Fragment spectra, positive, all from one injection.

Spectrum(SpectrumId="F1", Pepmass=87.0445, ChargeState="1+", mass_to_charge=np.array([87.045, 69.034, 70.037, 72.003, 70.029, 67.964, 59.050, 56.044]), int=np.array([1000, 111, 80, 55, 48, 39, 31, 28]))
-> Likely formula C4H6O2 ([M+H]+, ion C4H7O2+). Observed at 3.4 min.

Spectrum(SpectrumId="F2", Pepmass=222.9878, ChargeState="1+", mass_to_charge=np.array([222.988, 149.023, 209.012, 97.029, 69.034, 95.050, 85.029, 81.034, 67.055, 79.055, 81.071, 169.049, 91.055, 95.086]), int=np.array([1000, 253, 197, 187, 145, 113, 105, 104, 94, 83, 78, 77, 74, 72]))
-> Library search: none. No confident formula. Observed at 3.4 min.

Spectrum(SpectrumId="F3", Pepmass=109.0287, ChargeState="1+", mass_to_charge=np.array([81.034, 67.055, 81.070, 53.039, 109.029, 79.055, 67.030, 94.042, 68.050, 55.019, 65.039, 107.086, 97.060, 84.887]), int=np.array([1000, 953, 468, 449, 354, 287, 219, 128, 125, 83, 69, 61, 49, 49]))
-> Ion formula probably C6H5O2+. Observed at 3.4 min.

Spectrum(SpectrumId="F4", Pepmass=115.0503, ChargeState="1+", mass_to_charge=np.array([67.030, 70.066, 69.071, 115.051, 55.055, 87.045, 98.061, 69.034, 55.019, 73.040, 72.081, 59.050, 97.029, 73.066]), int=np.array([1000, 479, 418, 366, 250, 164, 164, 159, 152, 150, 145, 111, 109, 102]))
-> Likely formula C4H6N2O2 ([M+H]+, ion C4H7N2O2+). Observed at 3.4 min.

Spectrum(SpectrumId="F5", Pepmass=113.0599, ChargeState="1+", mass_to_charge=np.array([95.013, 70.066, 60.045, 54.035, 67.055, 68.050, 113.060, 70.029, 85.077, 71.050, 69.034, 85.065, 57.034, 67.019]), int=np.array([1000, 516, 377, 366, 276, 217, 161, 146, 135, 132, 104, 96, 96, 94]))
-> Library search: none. No confident formula. Neutral losses: C2H2O to 71.050, CH2O2 to 67.055. Low-mass fragments fit 85.065 C5H9O+, 71.050 C4H7O+, 70.029 C3H4NO+, 69.034 C4H5O+, 68.050 C4H6N+, 67.055 C5H7+, 57.034 C3H5O+, 54.035 C3H4N+. Observed at 3.4 min.

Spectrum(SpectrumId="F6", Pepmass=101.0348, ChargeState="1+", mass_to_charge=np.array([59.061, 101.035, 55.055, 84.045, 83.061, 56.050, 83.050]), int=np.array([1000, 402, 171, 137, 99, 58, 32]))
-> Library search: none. No confident formula. Observed at 3.4 min.

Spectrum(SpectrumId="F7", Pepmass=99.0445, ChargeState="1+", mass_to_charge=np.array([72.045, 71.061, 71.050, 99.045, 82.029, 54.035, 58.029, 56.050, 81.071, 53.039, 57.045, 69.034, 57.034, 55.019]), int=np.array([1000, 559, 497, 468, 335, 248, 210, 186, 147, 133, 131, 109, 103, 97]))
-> Likely formula C5H6O2 ([M+H]+, ion C5H7O2+). Observed at 3.4 min.

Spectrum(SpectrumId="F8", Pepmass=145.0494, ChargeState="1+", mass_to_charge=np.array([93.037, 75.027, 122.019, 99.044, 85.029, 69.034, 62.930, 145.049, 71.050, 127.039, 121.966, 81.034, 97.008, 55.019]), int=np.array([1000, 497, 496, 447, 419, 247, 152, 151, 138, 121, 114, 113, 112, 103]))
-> The ion is C6H9O4+. Much of the strong signal is not assigned to this ion. Observed at 3.4 min.

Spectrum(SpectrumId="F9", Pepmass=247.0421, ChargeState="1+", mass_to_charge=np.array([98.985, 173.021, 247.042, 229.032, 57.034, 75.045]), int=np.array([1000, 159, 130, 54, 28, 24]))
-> Likely formula C7H12O8 ([M+Na]+, ion C7H12NaO8+). A better scan would help confirm this. Estimated probability 0.92. Observed at 3.4 min.
Candidates for C7H12O8 [M+Na]+, with the chance of each: 2,3-dihydroxy-3-(3,4,5-trihydroxyoxolan-2-yl)propanoic acid, O=C(O)C(O)C(O)C1OC(O)C(O)C1O 0.10; 2,3,4,5,6-pentahydroxy-7-oxoheptanoic acid, O=CC(O)C(O)C(O)C(O)C(O)C(=O)O 0.08; 2,3,4,5-tetrahydroxyheptanedioic acid, O=C(O)CC(O)C(O)C(O)C(O)C(=O)O 0.05; other 0.77

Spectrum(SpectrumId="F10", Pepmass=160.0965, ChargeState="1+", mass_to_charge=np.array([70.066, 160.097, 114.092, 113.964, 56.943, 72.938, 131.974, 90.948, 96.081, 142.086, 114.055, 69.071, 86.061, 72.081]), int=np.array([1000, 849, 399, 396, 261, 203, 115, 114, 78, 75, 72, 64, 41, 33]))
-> Likely formula C7H13NO3 ([M+H]+, ion C7H14NO3+). Estimated probability 0.88. Observed at 3.5 min.
Candidates for C7H13NO3 [M+H]+, with the chance of each: Medicanine, O=C(O)C1CCN1CCCO 0.25; 1-(2-hydroxyethyl)pyrrolidine-2-carboxylic acid, O=C(O)C1CCCN1CCO 0.06; 1-(1-hydroxyethyl)pyrrolidine-2-carboxylic acid, CC(O)N1CCCC1C(=O)O 0.05; other 0.64

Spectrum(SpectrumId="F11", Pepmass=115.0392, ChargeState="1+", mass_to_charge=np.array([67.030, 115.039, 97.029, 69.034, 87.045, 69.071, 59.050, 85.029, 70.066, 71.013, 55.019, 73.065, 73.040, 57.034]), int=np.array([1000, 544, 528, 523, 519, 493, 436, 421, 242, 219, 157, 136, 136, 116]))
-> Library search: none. No confident formula. Neutral losses: H2O to 97.029, CO to 87.045, CH2O to 85.029, CH2O2 to 69.034. Low-mass fragments fit 97.029 C5H5O2+, 87.045 C4H7O2+, 85.029 C4H5O2+, 71.013 C3H3O2+, 69.034 C4H5O+, 67.030 C3H3N2+, 59.050 C3H7O+, 55.019 C3H3O+. Observed at 3.5 min.

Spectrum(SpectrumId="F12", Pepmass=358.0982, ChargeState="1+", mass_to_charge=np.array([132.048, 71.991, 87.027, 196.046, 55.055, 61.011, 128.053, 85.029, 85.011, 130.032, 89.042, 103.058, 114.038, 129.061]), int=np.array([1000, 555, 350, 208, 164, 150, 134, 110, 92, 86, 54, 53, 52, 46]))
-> Tentatively CS(=O)CCCCC(=NO)SC1OC(CO)C(O)C(O)C1O or a related isomer (C12H23NO7S2, [M+H]+). Likely class: Organooxygen compounds. Estimated probability 0.55. Observed at 3.5 min.
Candidates for C12H23NO7S2 [M+H]+, with the chance of each: CS(=O)CCCCC(=NO)SC1OC(CO)C(O)C(O)C1O 0.41; other 0.59

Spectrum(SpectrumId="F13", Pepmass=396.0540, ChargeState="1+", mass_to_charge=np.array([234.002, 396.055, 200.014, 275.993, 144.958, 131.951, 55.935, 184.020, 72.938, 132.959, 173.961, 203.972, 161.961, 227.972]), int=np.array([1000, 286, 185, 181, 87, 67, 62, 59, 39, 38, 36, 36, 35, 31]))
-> Likely formula C12H23NO7S2 ([M+K]+, ion C12H23KNO7S2+). This ion alone may not settle the call. Estimated probability 0.87. Observed at 3.5 min.

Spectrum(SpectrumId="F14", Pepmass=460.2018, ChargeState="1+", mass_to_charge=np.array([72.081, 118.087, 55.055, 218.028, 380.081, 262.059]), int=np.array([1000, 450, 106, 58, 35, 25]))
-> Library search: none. Candidate ion formulas, none certain: C17H34NO13+ 0.77; C25H31N3NaO2S+ 0.11. Low-mass fragments fit 118.087 C5H12NO2+, 72.081 C4H10N+, 55.055 C4H7+. Observed at 3.5 min.

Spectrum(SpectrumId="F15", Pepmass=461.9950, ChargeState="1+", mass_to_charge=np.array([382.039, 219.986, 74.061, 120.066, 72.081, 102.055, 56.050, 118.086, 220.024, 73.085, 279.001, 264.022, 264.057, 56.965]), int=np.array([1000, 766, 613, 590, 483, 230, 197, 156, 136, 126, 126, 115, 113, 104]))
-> Tentatively Glucoiberin, C[S+]([O-])CCCC(=NOS(=O)(=O)O)SC1OC(CO)C(O)C(O)C1O or a related isomer (C11H21NO10S3, [M+K]+). Estimated probability 0.57. Observed at 3.5 min.
Candidates for C11H21NO10S3 [M+K]+, with the chance of each: Glucoiberin, C[S+]([O-])CCCC(=NOS(=O)(=O)O)SC1OC(CO)C(O)C(O)C1O 0.25; other 0.75

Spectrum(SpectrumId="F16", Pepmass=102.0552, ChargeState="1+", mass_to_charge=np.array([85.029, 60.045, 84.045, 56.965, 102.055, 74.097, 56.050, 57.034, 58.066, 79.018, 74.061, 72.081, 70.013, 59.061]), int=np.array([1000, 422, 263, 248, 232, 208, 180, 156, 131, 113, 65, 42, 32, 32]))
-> Likely formula C4H7NO2 ([M+H]+, ion C4H8NO2+). Estimated probability 0.80. Observed at 3.6 min.

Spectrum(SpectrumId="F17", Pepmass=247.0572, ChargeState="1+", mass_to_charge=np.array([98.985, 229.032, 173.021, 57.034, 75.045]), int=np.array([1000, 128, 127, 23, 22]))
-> Tentatively glycero-3-phospho-(1'-glycerol), O=P(O)(OCC(O)CO)OCC(O)CO or a related isomer (C6H15O8P, [M+H]+). Estimated probability 0.52. Observed at 3.6 min.
Candidates for C6H15O8P [M+H]+, with the chance of each: glycero-3-phospho-(1'-glycerol), O=P(O)(OCC(O)CO)OCC(O)CO 0.42; O=P(O)(OCC(O)CO)OC(CO)CO 0.04; other 0.54

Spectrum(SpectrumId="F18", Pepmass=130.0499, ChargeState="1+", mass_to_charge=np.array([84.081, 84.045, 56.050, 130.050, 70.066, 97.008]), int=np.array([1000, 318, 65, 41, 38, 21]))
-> The ion is C5H8NO3+. Much of the strong signal is not assigned to this ion. Observed at 3.6 min.

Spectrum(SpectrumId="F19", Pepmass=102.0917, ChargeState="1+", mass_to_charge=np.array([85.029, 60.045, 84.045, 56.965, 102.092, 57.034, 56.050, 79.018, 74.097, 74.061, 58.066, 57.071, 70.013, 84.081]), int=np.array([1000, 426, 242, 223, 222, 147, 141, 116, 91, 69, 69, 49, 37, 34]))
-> Ion formula probably C5H12NO+. Much of the strong signal is not assigned to this ion. Observed at 3.6 min.

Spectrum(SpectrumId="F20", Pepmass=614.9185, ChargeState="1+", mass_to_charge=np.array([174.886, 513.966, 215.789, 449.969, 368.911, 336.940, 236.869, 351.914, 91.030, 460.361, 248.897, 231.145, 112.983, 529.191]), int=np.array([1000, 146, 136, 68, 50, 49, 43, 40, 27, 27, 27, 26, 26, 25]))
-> Likely inorganic or metal-containing ion. Estimated probability 0.80. Observed at 3.6 min.

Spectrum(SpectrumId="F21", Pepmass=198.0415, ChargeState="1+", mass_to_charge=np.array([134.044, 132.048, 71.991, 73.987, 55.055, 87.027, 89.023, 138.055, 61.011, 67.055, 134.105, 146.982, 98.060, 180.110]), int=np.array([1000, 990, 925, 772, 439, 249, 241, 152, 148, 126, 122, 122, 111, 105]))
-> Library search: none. No confident formula. Low-mass fragments fit 67.055 C5H7+, 55.055 C4H7+. Observed at 3.6 min.

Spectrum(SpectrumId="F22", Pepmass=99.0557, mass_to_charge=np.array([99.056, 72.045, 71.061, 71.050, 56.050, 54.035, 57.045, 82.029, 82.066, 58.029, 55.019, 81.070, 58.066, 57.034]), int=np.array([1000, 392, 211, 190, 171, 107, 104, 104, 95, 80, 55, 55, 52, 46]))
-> Likely formula C4H6N2O ([M+H]+, ion C4H7N2O+). Estimated probability 0.84. Observed at 3.7 min.
Candidates for C4H6N2O [M+H]+, with the chance of each: 4H-1,4-oxazin-3-amine, NC1=COC=CN1 0.05; 3-Amino-5-methylisoxazole, Cc1cc(N)no1 0.05; other 0.90

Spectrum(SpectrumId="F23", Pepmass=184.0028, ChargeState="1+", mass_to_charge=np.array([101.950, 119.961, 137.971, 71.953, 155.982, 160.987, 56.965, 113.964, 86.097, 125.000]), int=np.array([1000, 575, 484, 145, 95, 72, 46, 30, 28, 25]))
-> Likely inorganic or metal-containing ion. Estimated probability 0.80. Observed at 3.7 min.

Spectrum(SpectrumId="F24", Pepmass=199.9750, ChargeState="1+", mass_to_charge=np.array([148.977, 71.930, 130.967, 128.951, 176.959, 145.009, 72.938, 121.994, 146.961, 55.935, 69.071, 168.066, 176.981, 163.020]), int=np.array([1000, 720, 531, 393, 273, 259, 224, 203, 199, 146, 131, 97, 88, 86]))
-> Likely inorganic or metal-containing ion. Estimated probability 0.80. Observed at 3.8 min.

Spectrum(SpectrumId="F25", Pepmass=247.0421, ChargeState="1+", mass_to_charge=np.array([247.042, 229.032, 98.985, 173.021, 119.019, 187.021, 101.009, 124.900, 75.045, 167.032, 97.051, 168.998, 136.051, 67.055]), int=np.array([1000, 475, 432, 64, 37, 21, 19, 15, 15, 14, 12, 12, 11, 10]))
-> Likely formula C7H12O8 ([M+Na]+, ion C7H12NaO8+). A better scan would help confirm this. Estimated probability 0.92. Observed at 3.8 min.
Candidates for C7H12O8 [M+Na]+, with the chance of each: 2,3-dihydroxy-3-(3,4,5-trihydroxyoxolan-2-yl)propanoic acid, O=C(O)C(O)C(O)C1OC(O)C(O)C1O 0.10; 2,3,4,5,6-pentahydroxy-7-oxoheptanoic acid, O=CC(O)C(O)C(O)C(O)C(O)C(=O)O 0.08; 2,3,4,5-tetrahydroxyheptanedioic acid, O=C(O)CC(O)C(O)C(O)C(O)C(=O)O 0.05; other 0.77

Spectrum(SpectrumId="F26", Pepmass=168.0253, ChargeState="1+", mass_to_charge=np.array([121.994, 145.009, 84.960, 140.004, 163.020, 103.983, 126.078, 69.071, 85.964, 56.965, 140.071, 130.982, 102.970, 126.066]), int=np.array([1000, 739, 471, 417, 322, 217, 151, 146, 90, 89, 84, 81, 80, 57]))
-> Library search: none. No confident formula. Observed at 3.8 min.

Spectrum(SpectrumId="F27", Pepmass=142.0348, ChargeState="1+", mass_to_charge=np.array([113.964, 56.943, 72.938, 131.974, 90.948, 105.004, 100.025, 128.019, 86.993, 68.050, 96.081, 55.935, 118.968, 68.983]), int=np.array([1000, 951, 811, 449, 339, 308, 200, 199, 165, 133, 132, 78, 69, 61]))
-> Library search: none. No confident formula. Neutral losses: C2H2O to 100.025. Low-mass fragments fit 68.050 C4H6N+. Observed at 3.8 min.

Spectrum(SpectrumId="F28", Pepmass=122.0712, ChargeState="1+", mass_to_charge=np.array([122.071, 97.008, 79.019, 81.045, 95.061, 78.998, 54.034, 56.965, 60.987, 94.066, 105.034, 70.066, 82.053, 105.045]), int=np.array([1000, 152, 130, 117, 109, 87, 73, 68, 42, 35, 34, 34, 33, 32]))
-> The ion is C6H8N3+. A better scan would help confirm this. Observed at 3.8 min.

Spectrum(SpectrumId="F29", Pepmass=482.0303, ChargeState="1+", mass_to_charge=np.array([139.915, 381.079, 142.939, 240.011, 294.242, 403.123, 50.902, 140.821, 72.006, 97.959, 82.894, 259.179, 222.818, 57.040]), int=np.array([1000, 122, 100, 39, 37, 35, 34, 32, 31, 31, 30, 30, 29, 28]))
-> Likely inorganic or metal-containing ion. Estimated probability 0.80. Observed at 3.8 min.

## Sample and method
Organism or sample type: Arabidopsis thaliana
Instrument: Q Exactive
Preparation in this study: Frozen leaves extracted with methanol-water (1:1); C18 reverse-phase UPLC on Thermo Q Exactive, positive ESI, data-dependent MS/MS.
Genotype: sulfotransferase 2a mutant
Treatment: wounding
Time: 3 h after wounding
Material: leaves
Extract: methanol-water (1:1)
Setting: ambient light
Method: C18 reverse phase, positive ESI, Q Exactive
Data set: Athaliana WT mutant 0-6h positive mode
